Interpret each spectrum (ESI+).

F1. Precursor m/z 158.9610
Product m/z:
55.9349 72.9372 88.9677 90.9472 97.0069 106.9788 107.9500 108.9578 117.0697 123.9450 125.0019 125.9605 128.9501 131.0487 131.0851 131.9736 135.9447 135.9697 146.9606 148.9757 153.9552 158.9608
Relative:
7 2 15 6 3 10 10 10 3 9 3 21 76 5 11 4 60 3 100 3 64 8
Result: Likely inorganic or metal-containing ion. (p = 0.80). Eluted at 166 s.

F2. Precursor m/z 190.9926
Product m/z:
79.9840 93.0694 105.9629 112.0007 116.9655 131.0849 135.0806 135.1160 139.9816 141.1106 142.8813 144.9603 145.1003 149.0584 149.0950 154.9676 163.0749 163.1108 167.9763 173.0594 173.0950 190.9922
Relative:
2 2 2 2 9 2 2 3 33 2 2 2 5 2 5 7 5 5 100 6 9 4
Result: Likely inorganic or metal-containing ion. (p = 0.80). Eluted at 167 s.

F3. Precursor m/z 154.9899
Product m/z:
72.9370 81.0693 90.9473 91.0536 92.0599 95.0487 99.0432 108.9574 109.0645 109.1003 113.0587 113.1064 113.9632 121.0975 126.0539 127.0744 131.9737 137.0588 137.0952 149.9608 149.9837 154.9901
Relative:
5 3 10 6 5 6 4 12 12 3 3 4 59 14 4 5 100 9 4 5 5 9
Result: Reads as iron adduct ion (FeC4H7N2O+). (p = 0.95). Eluted at 167 s.

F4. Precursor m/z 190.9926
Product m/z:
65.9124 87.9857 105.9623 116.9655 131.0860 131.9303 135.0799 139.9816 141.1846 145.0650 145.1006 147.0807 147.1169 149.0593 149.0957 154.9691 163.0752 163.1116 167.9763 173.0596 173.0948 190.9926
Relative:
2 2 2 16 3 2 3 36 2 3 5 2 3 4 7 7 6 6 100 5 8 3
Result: Likely inorganic or metal-containing ion. (p = 0.80). Eluted at 168 s.

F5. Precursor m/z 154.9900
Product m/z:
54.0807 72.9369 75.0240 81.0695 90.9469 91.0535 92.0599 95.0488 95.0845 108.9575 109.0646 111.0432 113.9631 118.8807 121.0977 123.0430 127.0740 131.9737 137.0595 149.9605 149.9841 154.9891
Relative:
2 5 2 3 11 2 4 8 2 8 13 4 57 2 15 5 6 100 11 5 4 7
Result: Reads as iron adduct ion (FeC4H7N2O+). (p = 0.95). Eluted at 170 s.

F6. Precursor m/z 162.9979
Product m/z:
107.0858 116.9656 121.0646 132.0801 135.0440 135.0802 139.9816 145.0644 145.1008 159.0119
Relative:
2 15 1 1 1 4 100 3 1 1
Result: Likely inorganic or metal-containing ion. (p = 0.80). Eluted at 173 s.

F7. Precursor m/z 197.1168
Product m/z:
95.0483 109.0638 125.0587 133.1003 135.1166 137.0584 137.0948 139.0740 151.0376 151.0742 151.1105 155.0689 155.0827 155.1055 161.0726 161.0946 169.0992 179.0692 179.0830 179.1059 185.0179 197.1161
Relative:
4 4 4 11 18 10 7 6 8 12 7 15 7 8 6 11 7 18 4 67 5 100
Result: Losses from the precursor: H2O to 179.1059, C3H6 to 155.0689, C2H6O to 151.0742, CH2O2 + H2O to 133.1003. Tentatively Loliolide, CC1(C)CC(O)CC2(C)OC(=O)C=C12 or a related isomer (C11H16O3, [M+H]+). (p = 0.52). Eluted at 175 s.
Possible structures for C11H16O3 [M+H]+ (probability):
  Loliolide, CC1(C)CC(O)CC2(C)OC(=O)C=C12, p=0.23
  not listed, p=0.77

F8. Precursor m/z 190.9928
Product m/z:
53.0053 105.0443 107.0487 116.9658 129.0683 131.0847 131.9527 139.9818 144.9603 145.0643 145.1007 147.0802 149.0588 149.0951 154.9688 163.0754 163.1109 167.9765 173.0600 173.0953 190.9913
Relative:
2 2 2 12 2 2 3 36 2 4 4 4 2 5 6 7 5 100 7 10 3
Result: Likely inorganic or metal-containing ion. (p = 0.80). Eluted at 179 s.

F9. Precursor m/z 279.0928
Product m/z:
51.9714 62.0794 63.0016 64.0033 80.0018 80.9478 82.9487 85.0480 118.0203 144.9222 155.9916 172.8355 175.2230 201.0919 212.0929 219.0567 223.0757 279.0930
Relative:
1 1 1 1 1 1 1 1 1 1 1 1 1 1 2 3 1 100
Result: Best ion formula, uncertain: C18H16OP+. The call may need more than this one scan. Eluted at 180 s.

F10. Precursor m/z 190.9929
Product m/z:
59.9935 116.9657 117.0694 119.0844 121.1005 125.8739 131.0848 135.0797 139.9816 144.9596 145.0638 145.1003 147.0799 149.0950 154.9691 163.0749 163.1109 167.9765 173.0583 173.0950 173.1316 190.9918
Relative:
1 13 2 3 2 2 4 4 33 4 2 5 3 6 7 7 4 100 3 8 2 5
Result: Likely inorganic or metal-containing ion. (p = 0.80). Eluted at 181 s.

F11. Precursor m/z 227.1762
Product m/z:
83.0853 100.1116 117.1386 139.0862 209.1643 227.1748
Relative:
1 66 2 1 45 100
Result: Losses from the precursor: H2O to 209.1643. Tentatively 1,8-diazacyclotetradecane-2,7-dione, O=C1CCCCC(=O)NCCCCCCN1 (C12H22N2O2, [M+H]+). (p = 0.65). Eluted at 182 s.
Possible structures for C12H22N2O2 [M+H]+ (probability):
  1,8-diazacyclotetradecane-2,7-dione, O=C1CCCCC(=O)NCCCCCCN1, p=0.65
  not listed, p=0.35

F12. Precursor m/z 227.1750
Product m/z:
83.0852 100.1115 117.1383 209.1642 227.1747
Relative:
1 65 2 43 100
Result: Losses from the precursor: H2O to 209.1642. Tentatively 1,8-diazacyclotetradecane-2,7-dione, O=C1CCCCC(=O)NCCCCCCN1 (C12H22N2O2, [M+H]+). (p = 0.65). Eluted at 184 s.
Possible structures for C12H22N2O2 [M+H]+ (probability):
  1,8-diazacyclotetradecane-2,7-dione, O=C1CCCCC(=O)NCCCCCCN1, p=0.65
  not listed, p=0.35

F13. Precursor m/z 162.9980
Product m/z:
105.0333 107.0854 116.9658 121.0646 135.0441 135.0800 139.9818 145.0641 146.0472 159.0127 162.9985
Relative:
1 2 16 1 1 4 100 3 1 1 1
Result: Likely inorganic or metal-containing ion. (p = 0.80). Eluted at 185 s.

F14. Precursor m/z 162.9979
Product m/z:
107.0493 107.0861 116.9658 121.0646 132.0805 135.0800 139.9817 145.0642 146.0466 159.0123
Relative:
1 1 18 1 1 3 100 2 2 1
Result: Likely inorganic or metal-containing ion. (p = 0.80). Eluted at 186 s.

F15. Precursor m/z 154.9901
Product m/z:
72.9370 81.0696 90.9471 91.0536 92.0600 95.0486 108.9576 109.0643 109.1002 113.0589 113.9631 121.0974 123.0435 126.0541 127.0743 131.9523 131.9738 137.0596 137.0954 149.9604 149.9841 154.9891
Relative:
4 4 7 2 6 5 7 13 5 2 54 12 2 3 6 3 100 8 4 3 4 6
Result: Reads as iron adduct ion (FeC4H7N2O+). (p = 0.95). Eluted at 190 s.

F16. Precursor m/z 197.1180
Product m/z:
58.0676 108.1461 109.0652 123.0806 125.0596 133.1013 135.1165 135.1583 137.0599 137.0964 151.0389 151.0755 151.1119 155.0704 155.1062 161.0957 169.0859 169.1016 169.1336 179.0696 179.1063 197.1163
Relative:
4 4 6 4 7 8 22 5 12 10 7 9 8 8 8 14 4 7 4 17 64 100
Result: Losses from the precursor: H2O to 179.1063, 2 H2O to 161.0957, C2H6O to 151.0755, C2H4O2 to 137.0964. [M+H]+ of C11H16O3; probably Loliolide, CC1(C)CC(O)CC2(C)OC(=O)C=C12 or a near isomer. Class: Benzofurans. (p = 0.82). Eluted at 190 s.
Possible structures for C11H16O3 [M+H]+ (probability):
  Loliolide, CC1(C)CC(O)CC2(C)OC(=O)C=C12, p=0.43
  not listed, p=0.57

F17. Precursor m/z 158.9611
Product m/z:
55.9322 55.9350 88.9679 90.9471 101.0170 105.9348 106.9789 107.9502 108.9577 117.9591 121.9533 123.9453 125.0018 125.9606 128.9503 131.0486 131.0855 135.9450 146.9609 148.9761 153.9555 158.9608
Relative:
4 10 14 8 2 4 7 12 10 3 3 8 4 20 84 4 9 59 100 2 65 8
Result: Likely inorganic or metal-containing ion. (p = 0.80). Eluted at 192 s.

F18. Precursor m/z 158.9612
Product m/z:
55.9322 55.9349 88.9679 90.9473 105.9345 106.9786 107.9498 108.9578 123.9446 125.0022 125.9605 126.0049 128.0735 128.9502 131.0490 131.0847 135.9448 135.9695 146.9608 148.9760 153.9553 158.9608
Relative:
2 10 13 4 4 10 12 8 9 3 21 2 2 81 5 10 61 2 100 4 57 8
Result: Likely inorganic or metal-containing ion. (p = 0.80). Eluted at 194 s.

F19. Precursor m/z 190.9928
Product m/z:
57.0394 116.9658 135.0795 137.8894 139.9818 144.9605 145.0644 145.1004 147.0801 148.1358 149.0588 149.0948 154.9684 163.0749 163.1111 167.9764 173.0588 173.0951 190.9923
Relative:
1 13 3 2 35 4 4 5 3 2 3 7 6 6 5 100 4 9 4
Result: Likely inorganic or metal-containing ion. (p = 0.80). Eluted at 196 s.

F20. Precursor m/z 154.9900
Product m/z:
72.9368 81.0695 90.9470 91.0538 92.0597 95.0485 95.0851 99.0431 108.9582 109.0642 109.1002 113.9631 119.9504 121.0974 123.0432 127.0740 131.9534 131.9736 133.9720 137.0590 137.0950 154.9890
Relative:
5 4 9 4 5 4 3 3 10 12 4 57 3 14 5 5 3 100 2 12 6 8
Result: Reads as iron adduct ion (FeC4H7N2O+). (p = 0.95). Eluted at 197 s.

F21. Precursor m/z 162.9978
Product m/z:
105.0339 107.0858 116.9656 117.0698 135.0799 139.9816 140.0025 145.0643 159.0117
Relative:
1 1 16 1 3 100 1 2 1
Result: Likely inorganic or metal-containing ion. (p = 0.80). Eluted at 199 s.

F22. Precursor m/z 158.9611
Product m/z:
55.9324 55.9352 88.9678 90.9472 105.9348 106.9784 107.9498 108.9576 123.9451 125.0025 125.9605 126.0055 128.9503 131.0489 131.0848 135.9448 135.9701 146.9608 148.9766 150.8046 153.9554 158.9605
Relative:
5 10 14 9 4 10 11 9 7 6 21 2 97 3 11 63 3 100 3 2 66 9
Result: Likely inorganic or metal-containing ion. (p = 0.80). Eluted at 207 s.

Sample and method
Acquired on: LTQ Orbitrap Elite
Sample metadata: run type: pooled QC
Project: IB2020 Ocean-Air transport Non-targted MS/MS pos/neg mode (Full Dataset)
